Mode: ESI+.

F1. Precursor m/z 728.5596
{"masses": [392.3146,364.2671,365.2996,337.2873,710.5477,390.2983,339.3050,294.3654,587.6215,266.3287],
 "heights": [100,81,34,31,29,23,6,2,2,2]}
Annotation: Best ion formula, uncertain: C41H79NO7P+. Observed at 1337 s.

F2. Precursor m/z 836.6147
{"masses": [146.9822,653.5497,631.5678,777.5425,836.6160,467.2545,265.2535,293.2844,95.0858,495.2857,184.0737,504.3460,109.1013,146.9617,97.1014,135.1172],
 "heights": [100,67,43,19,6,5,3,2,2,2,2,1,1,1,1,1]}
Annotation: Likely formula C46H88NO8P ([M+Na]+, ion C46H88NNaO8P+). A better scan would help confirm this. Observed at 1337 s.
Peak assignments: 836.6160 C46H88NNaO8P+ (precursor); 777.5425 C43H79NaO8P+ loss of C3H9N; 631.5678 C41H75O4+; 467.2545 C23H41NaO6P+; 146.9822 C2H5NaO4P+

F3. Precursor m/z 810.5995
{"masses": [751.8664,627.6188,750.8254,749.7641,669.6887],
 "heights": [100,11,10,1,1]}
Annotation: Best ion formula, uncertain: C44H86NNaO8P+. A better scan would help confirm this. Some main peaks are unassigned, so the spectrum may be mixed. Observed at 1347 s.

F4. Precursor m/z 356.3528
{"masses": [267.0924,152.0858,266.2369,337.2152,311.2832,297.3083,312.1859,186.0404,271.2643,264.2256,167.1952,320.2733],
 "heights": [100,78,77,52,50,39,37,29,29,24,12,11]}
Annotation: The ion is C22H46NO2+. Some main peaks are unassigned, so the spectrum may be mixed. Observed at 1349 s.

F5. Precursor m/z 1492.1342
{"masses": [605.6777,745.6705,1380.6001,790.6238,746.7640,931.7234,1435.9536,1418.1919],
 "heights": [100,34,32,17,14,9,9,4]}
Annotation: Best ion formula, uncertain: C82H161N2O16P2+. This ion alone may not settle the call. Some main peaks are unassigned, so the spectrum may be mixed. Observed at 1350 s.

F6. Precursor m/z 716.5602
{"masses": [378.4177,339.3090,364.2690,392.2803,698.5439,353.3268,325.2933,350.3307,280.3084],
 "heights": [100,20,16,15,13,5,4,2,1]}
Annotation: Best ion formula, uncertain: C40H79NO7P+. A better scan would help confirm this. Some main peaks are unassigned, so the spectrum may be mixed. Observed at 1354 s.

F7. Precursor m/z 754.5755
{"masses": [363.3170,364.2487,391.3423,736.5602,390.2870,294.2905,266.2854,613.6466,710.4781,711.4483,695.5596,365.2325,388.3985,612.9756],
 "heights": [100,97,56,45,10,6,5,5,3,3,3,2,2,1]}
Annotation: The ion is C43H81NO7P+. A better scan would help confirm this. Observed at 1355 s.

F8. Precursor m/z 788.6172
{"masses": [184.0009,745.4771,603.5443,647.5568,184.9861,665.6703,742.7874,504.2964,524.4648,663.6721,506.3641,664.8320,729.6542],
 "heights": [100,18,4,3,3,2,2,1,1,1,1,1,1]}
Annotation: Best ion formula, uncertain: C44H87NO8P+. Observed at 1361 s.
Peak assignments: 184.0009 C3H7NO6P+

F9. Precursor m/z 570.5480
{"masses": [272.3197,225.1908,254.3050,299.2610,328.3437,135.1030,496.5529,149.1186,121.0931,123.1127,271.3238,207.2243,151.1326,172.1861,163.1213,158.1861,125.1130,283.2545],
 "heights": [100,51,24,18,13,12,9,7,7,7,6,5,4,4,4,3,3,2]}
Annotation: Best ion formula, uncertain: C35H72NO4+. A better scan would help confirm this. Some main peaks are unassigned, so the spectrum may be mixed. Observed at 1368 s.

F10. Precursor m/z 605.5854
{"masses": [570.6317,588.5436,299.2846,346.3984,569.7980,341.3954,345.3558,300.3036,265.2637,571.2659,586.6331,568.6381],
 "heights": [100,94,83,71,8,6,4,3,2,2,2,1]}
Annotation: Reads as inorganic or metal-containing ion. A better scan would help confirm this. Observed at 1368 s.

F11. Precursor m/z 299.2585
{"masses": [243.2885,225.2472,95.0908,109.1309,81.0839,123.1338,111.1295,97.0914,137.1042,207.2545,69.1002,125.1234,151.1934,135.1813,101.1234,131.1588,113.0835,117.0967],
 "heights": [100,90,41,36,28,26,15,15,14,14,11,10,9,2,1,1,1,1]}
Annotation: Best ion formula, uncertain: C18H35O3+. A better scan would help confirm this. Some main peaks are unassigned, so the spectrum may be mixed. Observed at 1370 s.

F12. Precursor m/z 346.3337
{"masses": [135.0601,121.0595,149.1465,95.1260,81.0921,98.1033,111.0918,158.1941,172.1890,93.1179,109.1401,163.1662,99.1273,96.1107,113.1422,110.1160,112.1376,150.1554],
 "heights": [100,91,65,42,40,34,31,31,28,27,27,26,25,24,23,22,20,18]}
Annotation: By mass alone: 111.0918 C6H11N2+. No confident formula. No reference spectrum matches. Observed at 1370 s.

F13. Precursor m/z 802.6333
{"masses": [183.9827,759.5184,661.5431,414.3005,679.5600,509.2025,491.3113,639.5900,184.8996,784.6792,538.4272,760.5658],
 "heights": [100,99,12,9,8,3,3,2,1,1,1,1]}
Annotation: Best ion formula, uncertain: C45H89NO8P+. Some main peaks are unassigned, so the spectrum may be mixed. Observed at 1374 s.

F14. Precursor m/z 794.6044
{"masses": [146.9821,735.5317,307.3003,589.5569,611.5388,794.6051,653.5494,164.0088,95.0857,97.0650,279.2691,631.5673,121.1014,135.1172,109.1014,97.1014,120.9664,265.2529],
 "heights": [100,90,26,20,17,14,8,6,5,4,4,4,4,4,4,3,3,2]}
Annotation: Tentatively the lipid PC O-36:2 (C44H86NO7P, [M+Na]+). Observed at 1374 s.
Peak assignments: 794.6051 C44H86NNaO7P+ (precursor); 735.5317 C41H77NaO7P+ loss of C3H9N; 631.5673 C41H75O4+; 611.5388 C39H72NaO3+; 589.5569 C39H73O3+; 307.3003 C21H39O+; 279.2691 C19H35O+; 164.0088 C2H8NNaO4P+; 146.9821 C2H5NaO4P+; 121.1014 C9H13+; 97.0650 C6H9O+; 95.0857 C7H11+

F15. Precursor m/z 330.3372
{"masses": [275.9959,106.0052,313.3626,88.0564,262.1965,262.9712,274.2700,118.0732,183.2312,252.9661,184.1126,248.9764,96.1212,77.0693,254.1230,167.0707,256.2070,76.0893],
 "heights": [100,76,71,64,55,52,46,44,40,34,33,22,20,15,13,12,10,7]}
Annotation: Best ion formula, uncertain: C20H44NO2+. Some main peaks are unassigned, so the spectrum may be mixed. Observed at 1377 s.

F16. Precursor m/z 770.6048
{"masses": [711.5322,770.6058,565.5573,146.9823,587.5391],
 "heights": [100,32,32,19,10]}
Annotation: Likely formula C42H86NO7P ([M+Na]+, ion C42H86NNaO7P+). Observed at 1377 s.
Peak assignments: 770.6058 C42H86NNaO7P+ (precursor); 711.5322 C39H77NaO7P+ loss of C3H9N; 587.5391 C37H72NaO3+; 565.5573 C37H73O3+; 146.9823 C2H5NaO4P+

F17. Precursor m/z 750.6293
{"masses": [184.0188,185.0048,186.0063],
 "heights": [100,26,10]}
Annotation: Best ion formula, uncertain: C42H87NO7P+. The selected precursor is its M+2 isotope peak. Observed at 1378 s.

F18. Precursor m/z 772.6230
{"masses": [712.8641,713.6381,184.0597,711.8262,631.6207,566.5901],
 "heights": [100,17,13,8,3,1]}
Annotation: Best ion formula, uncertain: C44H87NO7P+. Some main peaks are unassigned, so the spectrum may be mixed. Observed at 1379 s.

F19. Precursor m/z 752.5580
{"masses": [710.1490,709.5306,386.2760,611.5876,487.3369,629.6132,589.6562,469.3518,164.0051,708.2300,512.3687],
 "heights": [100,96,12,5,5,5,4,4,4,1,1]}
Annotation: Best ion formula, uncertain: C41H80NNaO7P+. A better scan would help confirm this. Some main peaks are unassigned, so the spectrum may be mixed. Observed at 1384 s.

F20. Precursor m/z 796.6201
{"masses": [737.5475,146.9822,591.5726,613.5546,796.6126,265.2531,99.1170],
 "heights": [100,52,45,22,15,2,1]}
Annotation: Best ion formula, uncertain: C44H88NNaO7P+. Class: Glycerophospholipids. Observed at 1387 s.
Peak assignments: 796.6126 C44H88NNaO7P+ (precursor); 737.5475 C41H79NaO7P+ loss of C3H9N; 613.5546 C39H74NaO3+; 591.5726 C39H75O3+; 146.9822 C2H5NaO4P+

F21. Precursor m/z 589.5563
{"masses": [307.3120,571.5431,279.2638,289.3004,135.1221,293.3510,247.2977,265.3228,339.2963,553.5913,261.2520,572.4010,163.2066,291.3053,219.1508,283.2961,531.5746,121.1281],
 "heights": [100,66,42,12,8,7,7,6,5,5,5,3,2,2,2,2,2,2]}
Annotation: Best ion formula, uncertain: C39H73O3+. A better scan would help confirm this. Some main peaks are unassigned, so the spectrum may be mixed. Observed at 1389 s.

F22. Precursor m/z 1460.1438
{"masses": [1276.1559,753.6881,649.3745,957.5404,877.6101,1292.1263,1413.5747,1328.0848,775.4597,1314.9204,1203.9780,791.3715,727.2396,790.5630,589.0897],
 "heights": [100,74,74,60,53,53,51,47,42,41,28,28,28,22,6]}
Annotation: The ion is C82H161N2O14P2+. This ion alone may not settle the call. Observed at 1391 s.

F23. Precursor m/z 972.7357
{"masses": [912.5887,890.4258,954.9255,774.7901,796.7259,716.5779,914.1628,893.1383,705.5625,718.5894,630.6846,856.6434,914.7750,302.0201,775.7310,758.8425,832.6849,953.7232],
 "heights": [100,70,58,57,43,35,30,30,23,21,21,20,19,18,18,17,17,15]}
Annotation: Best ion formula, uncertain: C54H102NO13+. A better scan would help confirm this. Observed at 1392 s.

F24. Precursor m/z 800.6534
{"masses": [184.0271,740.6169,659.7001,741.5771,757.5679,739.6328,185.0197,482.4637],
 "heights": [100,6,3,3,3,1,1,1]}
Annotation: Best ion formula, uncertain: C46H91NO7P+. A better scan would help confirm this. Observed at 1393 s.

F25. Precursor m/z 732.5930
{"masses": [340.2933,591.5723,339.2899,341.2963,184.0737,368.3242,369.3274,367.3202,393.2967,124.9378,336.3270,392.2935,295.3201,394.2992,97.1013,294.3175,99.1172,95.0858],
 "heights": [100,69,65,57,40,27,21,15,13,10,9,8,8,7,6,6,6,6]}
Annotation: Best ion formula, uncertain: C41H83NO7P+. Observed at 1395 s.

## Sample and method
Species: Homo sapiens
Acquired on: LTQ Orbitrap Velos
This injection: treatment: viral protein orf8 plasmid; material: cells; strain: HEK293T; time: 48 h
Dataset: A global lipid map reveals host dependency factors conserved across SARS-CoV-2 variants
